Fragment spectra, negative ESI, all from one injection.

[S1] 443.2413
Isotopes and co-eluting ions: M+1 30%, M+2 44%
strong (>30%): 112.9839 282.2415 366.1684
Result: Ion formula probably C20H40ClO8-. Another ion of the same compound would help confirm this. Much of the strong signal is not assigned to this ion. Retention time: 545 s.

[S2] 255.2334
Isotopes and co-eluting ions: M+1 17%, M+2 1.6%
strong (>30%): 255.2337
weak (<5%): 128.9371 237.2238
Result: Composition C16H31O2-; not identified further. This scan alone may not settle the call. Retention time: 534 s.

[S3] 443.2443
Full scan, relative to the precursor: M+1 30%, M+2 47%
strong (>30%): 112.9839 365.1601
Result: Composition C26H35O6-; not identified further. This scan alone may not settle the call. Much of the strong signal is not assigned to this ion. Retention time: 525 s.

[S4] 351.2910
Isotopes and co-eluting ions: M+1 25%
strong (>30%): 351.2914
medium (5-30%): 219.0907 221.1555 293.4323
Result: Composition C22H39O3-; not identified further. This scan alone may not settle the call. Retention time: 525 s.

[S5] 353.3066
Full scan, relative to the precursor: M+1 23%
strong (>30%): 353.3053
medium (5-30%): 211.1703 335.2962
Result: Ion C22H41O3-, likely [M-H]- of C22H42O3; structure open. Retention time: 512 s.
Possible structures for C22H42O3 [M-H]- (probability): 12-(3-octyloxiran-2-yl)dodecanoic acid, CCCCCCCCC1OC1CCCCCCCCCCCC(=O)O, p=0.15; 15-oxodocosanoic acid, CCCCCCCC(=O)CCCCCCCCCCCCCC(=O)O, p=0.05; other, p=0.80
Fragment ions: 353.3053 C22H41O3- (precursor); 335.2962 C22H39O2- (H2O lost); 211.1703 C13H23O2-

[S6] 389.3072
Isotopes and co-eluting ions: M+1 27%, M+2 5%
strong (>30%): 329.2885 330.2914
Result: Composition C25H41O3-; not identified further. This scan alone may not settle the call. Retention time: 528 s.

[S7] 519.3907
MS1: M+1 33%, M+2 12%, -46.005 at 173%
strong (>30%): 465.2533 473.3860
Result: Ion formula probably C28H55O8-. Retention time: 536 s.
Fragment ions: 473.3860 C27H53O6- (CH2O2 lost)

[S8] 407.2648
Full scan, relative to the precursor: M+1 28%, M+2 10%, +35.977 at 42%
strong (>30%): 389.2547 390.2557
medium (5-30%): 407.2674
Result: Ion formula probably C24H39O3S-. This scan alone may not settle the call. Retention time: 511 s.

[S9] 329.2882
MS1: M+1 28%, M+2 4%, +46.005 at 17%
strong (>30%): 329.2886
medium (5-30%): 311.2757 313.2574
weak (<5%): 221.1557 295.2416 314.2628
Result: Ion formula probably C20H41OS-. This scan alone may not settle the call. Retention time: 536 s.

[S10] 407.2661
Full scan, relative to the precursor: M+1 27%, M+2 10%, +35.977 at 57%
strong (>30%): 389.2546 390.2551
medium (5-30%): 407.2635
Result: Ion formula probably C20H39O8-. This scan alone may not settle the call. Retention time: 533 s.
Fragment ions: 407.2635 C20H39O8- (precursor); 389.2546 C20H37O7- (H2O lost)

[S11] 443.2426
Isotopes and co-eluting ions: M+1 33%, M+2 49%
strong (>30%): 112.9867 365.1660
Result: Composition C26H35O6-; not identified further. This scan alone may not settle the call. Retention time: 532 s.

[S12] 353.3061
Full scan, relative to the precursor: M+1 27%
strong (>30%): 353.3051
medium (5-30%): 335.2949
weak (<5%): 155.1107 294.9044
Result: Ion formula probably C22H41O3-. Retention time: 511 s.
Possible structures for C22H42O3 [M-H]- (probability): 4-oxo-docosanoic acid, CCCCCCCCCCCCCCCCCCC(=O)CCC(=O)O, p=0.26; 22-oxo-docosanoate, O=CCCCCCCCCCCCCCCCCCCCCC(=O)O, p=0.08; 10-oxo-docosanoic acid, CCCCCCCCCCCCC(=O)CCCCCCCCC(=O)O, p=0.03; other, p=0.63
Fragment ions: 353.3051 C22H41O3- (precursor); 335.2949 C22H39O2- (H2O lost)

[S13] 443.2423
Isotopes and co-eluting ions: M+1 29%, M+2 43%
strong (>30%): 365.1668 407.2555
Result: Composition C26H35O6-; not identified further. This scan alone may not settle the call. Much of the strong signal is not assigned to this ion. Retention time: 544 s.

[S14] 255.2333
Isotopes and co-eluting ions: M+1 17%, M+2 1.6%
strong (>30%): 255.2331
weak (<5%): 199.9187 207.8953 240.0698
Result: Composition C16H31O2-; not identified further. Retention time: 536 s.

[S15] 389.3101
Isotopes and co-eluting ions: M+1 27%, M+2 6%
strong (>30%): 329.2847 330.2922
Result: Ion formula probably C22H45O3S-. Another ion of the same compound would help confirm this. Much of the strong signal is not assigned to this ion. Retention time: 545 s.

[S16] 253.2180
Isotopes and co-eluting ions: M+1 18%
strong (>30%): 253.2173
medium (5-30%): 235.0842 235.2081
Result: Composition C16H29O2-; not identified further. This scan alone may not settle the call. Retention time: 501 s.

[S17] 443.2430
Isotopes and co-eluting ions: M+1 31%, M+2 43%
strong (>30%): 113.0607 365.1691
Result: Composition C26H35O6-; not identified further. This scan alone may not settle the call. Much of the strong signal is not assigned to this ion. Retention time: 527 s.

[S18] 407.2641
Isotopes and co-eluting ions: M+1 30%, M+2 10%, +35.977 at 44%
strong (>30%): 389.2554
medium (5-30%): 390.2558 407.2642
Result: Ion formula probably C20H39O8-. This scan alone may not settle the call. Retention time: 508 s.
Fragment ions: 407.2642 C20H39O8- (precursor); 389.2554 C20H37O7- (H2O lost)

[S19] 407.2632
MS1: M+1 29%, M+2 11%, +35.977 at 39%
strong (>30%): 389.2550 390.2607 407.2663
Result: Ion formula probably C24H39O3S-. This scan alone may not settle the call. Retention time: 507 s.

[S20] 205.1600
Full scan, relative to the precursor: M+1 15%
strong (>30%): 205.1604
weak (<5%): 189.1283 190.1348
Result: Tentatively 2,4-di-tert-Butylphenol, CC(C)(C)c1ccc(O)c(C(C)(C)C)c1 (C14H22O, [M-H]-). Retention time: 499 s.
Possible structures for C14H22O [M-H]- (probability): 2,4-di-tert-Butylphenol, CC(C)(C)c1ccc(O)c(C(C)(C)C)c1, p=0.54; 2,6-Di-tert-butylphenol, CC(C)(C)c1cccc(C(C)(C)C)c1O, p=0.09; 2,5-Di-tert-butylphenol, CC(C)(C)c1ccc(C(C)(C)C)c(O)c1, p=0.06; other, p=0.31
Fragment ions: 205.1604 C14H21O- (precursor); 189.1283 C13H17O- (CH4 lost)

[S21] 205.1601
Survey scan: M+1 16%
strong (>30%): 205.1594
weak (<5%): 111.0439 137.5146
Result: Composition C14H21O-; not identified further. This scan alone may not settle the call. Retention time: 494 s.

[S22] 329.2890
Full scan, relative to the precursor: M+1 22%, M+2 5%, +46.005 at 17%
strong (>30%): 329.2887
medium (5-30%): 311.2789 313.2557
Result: Ion formula probably C20H41OS-. This scan alone may not settle the call. Retention time: 533 s.

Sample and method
MS platform: Bruker timsTOF
Study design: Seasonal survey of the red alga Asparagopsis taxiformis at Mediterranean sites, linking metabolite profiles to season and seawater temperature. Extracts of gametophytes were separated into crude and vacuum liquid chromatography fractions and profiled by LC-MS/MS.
Run type: blank
Study: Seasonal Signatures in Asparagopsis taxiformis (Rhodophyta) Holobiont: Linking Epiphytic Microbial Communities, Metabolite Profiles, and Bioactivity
